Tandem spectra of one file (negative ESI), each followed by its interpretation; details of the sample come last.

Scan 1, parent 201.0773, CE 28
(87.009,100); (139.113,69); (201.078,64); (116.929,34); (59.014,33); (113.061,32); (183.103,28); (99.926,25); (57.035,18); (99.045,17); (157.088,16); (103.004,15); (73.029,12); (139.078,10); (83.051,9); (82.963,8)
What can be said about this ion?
Tentative composition C9H13O5-. The call may need more than this one scan. Confidence 0.71. The spectrum may be mixed. RT = 3.7 min.
Fragment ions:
- 57.035 C3H5O-
- 59.014 C2H3O2-
- 73.029 C3H5O2-
- 83.051 C5H7O-
- 87.009 C3H3O3-
- 99.045 C5H7O2-
- 103.004 C3H3O4- (C6H10O lost)
- 113.061 C6H9O2- (C3H4O3 lost)
- 157.088 C8H13O3- (CO2 lost)
- 201.078 precursor

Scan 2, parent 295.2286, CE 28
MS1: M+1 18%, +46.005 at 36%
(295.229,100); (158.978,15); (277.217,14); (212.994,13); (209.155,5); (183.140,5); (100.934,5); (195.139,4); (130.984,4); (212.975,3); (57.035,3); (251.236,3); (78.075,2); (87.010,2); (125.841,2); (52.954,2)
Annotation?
The ion is C18H31O3-. A better scan would help confirm this. RT = 3.7 min

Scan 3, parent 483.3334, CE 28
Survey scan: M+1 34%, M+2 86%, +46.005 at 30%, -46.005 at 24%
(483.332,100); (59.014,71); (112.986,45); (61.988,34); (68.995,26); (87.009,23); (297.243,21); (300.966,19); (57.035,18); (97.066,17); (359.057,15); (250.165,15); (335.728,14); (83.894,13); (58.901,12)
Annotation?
Tentative composition C27H47O7-. A better scan would help confirm this. RT = 3.8 min

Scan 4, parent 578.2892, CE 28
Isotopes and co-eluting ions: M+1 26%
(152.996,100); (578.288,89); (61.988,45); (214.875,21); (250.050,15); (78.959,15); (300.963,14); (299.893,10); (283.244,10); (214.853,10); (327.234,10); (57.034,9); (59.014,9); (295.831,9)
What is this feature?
Formula candidates: C30H45NO8P- (score 0.83, explains 68%); C23H50NO11P2- (score 0.17, explains 74%). If C30H45NO8P-: fragments: 327.234 C22H31O2-, 283.244 C21H31-, 250.050 C8H13NO6P-, 152.996 C3H6O5P-, 78.959 O3P-, 59.014 C2H3O2-, 57.034 C3H5O-. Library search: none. RT = 3.9 min

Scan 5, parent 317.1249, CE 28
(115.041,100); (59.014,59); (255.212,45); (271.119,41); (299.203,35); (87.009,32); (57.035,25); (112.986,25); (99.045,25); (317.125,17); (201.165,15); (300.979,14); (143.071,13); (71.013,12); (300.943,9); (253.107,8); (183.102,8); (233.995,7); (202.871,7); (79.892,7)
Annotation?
Tentative composition C14H21O8-. Confidence 0.77. The spectrum may be mixed. RT = 3.8 min.
Fragment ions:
- 57.035 C3H5O-
- 59.014 C2H3O2-
- 71.013 C3H3O2-
- 87.009 C3H3O3-
- 99.045 C5H7O2-
- 115.041 C5H7O3-
- 143.071 C7H11O3-
- 271.119 C13H19O6- (CH2O2 lost)
- 317.125 precursor

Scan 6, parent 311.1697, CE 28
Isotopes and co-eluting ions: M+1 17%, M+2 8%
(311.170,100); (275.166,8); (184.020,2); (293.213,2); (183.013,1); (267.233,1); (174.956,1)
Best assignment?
Formula candidates: C17H27O3S- (score 0.41, explains 64%). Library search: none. RT = 3.7 min

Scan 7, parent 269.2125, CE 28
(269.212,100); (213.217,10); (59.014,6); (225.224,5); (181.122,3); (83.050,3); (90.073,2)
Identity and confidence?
The ion is C16H29O3-. A better scan would help confirm this. The spectrum may be mixed. RT = 3.8 min

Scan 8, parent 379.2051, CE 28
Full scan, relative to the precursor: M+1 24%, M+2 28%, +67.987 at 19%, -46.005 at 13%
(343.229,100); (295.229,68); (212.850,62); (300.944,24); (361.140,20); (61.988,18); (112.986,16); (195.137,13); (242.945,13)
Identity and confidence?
Tentative composition C22H32ClO3-. Confidence 0.80. RT = 3.9 min.
Fragment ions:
- 295.229 C18H31O3- (C4HCl lost)
- 343.229 C22H31O3- (HCl lost)

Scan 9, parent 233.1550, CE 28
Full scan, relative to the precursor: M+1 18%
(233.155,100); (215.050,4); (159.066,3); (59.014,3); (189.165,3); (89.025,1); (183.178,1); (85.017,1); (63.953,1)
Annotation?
Tentative composition C15H21O2-. RT = 3.8 min

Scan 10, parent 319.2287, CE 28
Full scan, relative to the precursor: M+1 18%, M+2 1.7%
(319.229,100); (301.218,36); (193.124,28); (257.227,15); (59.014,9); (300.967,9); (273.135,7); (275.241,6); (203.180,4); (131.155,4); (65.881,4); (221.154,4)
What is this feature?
Ion C20H31O3-, likely [M-H]- of C20H32O3; structure open. Likely class: Fatty Acyls. Confidence 0.97. RT = 3.8 min.
Fragment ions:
- 59.014 C2H3O2-
- 193.124 C12H17O2-
- 257.227 C19H29- (CH2O3 lost)
- 301.218 C20H29O2- (H2O lost)
- 319.229 precursor

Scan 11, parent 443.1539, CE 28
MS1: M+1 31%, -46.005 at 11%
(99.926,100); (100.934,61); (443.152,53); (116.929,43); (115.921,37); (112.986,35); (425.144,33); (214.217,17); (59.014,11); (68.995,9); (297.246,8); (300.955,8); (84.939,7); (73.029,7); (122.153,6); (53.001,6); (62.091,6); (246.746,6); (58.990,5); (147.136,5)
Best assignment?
Tentative composition C18H26F3O9-. Another ion of the same compound would help confirm this. Some main peaks are unassigned, so the spectrum may be mixed. RT = 3.9 min

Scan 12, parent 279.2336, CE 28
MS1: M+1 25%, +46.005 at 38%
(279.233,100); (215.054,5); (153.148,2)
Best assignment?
The ion is C18H31O2-. A better scan would help confirm this. RT = 3.8 min

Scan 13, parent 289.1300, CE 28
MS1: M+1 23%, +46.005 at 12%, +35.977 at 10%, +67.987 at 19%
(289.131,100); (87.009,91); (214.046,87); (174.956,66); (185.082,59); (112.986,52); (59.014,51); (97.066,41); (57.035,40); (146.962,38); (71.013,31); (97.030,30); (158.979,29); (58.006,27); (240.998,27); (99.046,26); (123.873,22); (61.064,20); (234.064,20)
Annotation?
Tentative composition C13H21O7-. A better scan would help confirm this. RT = 3.7 min

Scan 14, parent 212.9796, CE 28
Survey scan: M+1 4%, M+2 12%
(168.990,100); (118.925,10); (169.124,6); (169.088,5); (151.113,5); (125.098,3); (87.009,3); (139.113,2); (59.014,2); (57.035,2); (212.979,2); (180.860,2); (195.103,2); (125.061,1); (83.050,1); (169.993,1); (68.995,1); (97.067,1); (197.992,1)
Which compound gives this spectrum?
[M-H]- of C4HF7O2; probably PFBA, O=C(O)C(F)(F)C(F)(F)C(F)(F)F or a near isomer. Likely class: Alkyl halides. Confidence 0.85. RT = 3.8 min.
Ranked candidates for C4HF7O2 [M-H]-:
- PFBA, O=C(O)C(F)(F)C(F)(F)C(F)(F)F (49%)
- other (51%)
Fragment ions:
- 168.990 C3F7- (CO2 lost)
- 212.979 precursor

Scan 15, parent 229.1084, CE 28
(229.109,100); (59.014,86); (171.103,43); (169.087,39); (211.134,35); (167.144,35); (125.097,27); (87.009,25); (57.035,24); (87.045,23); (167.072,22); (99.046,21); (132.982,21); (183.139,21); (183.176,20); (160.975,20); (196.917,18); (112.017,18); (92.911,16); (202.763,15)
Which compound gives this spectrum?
Tentative composition C11H17O5-. Confidence 0.83. The spectrum may be mixed. RT = 3.7 min.
Fragment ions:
- 57.035 C3H5O-
- 59.014 C2H3O2-
- 87.009 C3H3O3-
- 87.045 C4H7O2-
- 99.046 C5H7O2-
- 112.017 C5H4O3-•
- 125.097 C8H13O-
- 167.072 C9H11O3- (C2H6O2 lost)
- 169.087 C9H13O3- (C2H4O2 lost)
- 171.103 C9H15O3- (C2H2O2 lost)
- 229.109 precursor

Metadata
Sample origin: Mus musculus
Acquired on: Thermo Q Exactive HF hybrid Orbitrap
Study design: Lipidomics of liver from wild-type and Cyp2c44 knockout mice on standard chow, testing whether loss of the epoxygenase changes hepatic lipid and fatty acid levels. Liver homogenates were analysed in positive and negative ionisation modes.
Preparation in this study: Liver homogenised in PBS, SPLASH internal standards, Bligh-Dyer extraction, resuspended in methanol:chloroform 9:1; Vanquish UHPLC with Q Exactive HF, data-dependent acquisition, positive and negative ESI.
Medium: standard chow diet
Material: liver
Dataset: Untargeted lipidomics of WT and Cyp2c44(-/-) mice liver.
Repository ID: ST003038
